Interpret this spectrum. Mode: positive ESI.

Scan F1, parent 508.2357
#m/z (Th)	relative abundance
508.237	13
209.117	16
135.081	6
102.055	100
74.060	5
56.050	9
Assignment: Ranked ion formulas (unconfirmed): C26H38NO7S+ (score 0.84, explains 100%). If C26H38NO7S+: assigned ions: 209.117 C12H17O3+, 135.081 C9H11O+, 102.055 C4H8NO2+, 74.060 C3H8NO+, 56.050 C3H6N+. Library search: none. Retention time: 613 s.

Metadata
Sample origin: Homo sapiens
Treatment: omnivore diet
Extract: wet
Material: stool
Method: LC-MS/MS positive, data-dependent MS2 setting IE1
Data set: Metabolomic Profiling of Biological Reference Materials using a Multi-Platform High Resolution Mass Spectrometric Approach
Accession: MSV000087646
